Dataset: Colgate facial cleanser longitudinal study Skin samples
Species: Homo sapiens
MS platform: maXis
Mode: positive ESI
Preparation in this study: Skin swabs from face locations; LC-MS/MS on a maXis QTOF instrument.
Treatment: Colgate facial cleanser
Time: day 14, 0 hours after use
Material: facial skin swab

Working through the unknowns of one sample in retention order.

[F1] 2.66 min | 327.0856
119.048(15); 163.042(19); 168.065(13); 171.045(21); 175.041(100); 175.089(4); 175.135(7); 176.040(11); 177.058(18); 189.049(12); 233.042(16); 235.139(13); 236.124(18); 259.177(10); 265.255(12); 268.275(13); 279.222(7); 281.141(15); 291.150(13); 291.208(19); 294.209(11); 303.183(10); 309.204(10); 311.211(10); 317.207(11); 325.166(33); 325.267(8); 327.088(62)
Best ion formula, uncertain: C18H15O6+. Some main peaks are unassigned, so the spectrum may be mixed.

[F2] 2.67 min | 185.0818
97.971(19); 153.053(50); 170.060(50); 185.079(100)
Composition C9H13O4+; not identified further. A better scan would help confirm this.

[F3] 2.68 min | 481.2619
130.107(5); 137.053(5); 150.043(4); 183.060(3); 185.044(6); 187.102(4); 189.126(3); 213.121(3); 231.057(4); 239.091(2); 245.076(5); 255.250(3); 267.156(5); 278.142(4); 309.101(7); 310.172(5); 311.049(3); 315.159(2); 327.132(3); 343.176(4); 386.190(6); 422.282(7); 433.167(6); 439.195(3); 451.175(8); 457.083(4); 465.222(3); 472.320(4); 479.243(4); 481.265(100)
Composition C20H42NaO11+; not identified further. This ion alone may not settle the call.

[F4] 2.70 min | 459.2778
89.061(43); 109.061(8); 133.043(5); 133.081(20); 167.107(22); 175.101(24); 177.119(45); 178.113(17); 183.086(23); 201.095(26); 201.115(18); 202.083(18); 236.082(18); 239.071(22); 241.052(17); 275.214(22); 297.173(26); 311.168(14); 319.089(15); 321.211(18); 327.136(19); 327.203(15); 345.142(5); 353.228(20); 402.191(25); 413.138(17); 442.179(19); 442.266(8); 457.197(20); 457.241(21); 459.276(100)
Composition C20H43O11+; not identified further. A better scan would help confirm this.

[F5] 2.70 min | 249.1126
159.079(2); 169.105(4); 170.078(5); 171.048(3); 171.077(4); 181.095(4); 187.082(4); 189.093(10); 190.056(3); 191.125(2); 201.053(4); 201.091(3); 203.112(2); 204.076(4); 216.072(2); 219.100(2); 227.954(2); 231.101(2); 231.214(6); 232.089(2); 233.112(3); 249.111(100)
Best ion formula, uncertain: C14H17O4+. A better scan would help confirm this.

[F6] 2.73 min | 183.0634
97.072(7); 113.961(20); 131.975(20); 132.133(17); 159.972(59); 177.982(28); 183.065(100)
Best ion formula, uncertain: C9H11O4+. A better scan would help confirm this.

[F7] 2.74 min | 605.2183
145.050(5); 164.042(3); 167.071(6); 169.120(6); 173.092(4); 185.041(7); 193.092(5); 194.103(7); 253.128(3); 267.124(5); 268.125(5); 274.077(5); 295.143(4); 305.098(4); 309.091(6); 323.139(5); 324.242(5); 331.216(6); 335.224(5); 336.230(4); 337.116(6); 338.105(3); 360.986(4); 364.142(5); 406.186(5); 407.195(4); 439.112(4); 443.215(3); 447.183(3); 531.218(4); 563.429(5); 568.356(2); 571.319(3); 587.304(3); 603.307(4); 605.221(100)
Best ion formula, uncertain: C28H38NaO13+. A better scan would help confirm this. Estimated probability 0.79.
Peak formulas, by exact mass: 605.221 precursor | 531.218 C26H36NaO10+ loss of C2H2O3 | 335.224 C20H31O4+ | 267.124 C14H19O5+ | 253.128 C10H21O7+ | 185.041 C6H10NaO5+ | 169.120 C8H18NaO2+ | 167.071 C9H11O3+ | 145.050 C6H9O4+

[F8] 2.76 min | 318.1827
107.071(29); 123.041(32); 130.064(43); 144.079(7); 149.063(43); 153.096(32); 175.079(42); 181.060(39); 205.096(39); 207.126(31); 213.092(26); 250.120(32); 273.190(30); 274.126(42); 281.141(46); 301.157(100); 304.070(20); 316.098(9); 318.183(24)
Best ion formula, uncertain: C17H24N3O3+. A better scan would help confirm this.

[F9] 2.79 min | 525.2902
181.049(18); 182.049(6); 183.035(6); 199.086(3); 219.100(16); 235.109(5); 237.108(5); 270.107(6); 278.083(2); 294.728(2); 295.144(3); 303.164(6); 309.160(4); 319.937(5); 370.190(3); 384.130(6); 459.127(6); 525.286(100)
Best ion formula, uncertain: C22H46NaO12+. This ion alone may not settle the call.

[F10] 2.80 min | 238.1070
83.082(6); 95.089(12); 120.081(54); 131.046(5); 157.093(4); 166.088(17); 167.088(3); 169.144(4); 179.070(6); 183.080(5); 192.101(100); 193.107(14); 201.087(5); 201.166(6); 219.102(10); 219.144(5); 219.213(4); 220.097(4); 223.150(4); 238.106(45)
Tentatively N-lactoyl-phenylalanine, CC(O)C(=O)NC(Cc1ccccc1)C(=O)O or a related isomer (C12H15NO4, [M+H]+). Class: Carboxylic acids and derivatives. A better scan would help confirm this. Estimated probability 0.59.
Ranked candidates for C12H15NO4 [M+H]+: 0.29 N-lactoyl-phenylalanine, CC(O)C(=O)NC(Cc1ccccc1)C(=O)O | 0.05 3-hydroxypropionyl phenylalanine, O=C(CCO)NC(Cc1ccccc1)C(=O)O | 0.66 not listed
Peak formulas, by exact mass: 238.106 precursor | 220.097 C12H14NO3+ loss of H2O | 192.101 C11H14NO2+ loss of CH2O2 | 179.070 C10H11O3+ loss of C2H5NO | 120.081 C8H10N+

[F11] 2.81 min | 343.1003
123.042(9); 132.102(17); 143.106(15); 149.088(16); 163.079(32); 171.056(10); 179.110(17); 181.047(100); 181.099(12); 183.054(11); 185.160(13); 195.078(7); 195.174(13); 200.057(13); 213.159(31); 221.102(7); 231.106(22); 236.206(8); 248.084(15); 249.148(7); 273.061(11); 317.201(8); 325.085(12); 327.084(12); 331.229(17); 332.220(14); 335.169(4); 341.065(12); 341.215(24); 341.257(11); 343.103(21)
Best ion formula, uncertain: C15H19O9+. A better scan would help confirm this. Some main peaks are unassigned, so the spectrum may be mixed.

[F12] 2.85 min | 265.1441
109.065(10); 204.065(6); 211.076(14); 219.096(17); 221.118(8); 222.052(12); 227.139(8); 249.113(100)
Ranked ion formulas (unconfirmed): C15H21O4+ (score 0.43, explains 49%).

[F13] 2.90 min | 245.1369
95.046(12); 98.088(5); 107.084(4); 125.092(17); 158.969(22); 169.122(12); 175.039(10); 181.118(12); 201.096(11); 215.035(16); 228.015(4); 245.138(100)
Best ion formula, uncertain: C12H21O5+. A better scan would help confirm this.

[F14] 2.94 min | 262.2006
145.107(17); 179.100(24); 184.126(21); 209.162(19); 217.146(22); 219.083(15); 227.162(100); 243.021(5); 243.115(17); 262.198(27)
Composition C13H28NO4+; not identified further. A better scan would help confirm this.

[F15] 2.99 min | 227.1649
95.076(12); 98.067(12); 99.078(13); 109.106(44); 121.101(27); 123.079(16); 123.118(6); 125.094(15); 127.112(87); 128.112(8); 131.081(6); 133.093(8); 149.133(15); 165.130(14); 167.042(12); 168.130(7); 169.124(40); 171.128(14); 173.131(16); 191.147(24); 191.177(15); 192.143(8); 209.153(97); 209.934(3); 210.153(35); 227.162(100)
C13H23O3+; most likely C13H22O3 as [M+H]+. No structure assigned. A better scan would help confirm this. Estimated probability 0.76.
Peak formulas, by exact mass: 227.162 precursor | 209.153 C13H21O2+ loss of H2O | 173.131 C13H17+ loss of 3 H2O | 149.133 C11H17+ loss of C2H6O3 | 127.112 C8H15O+ | 123.079 C8H11O+ | 121.101 C9H13+
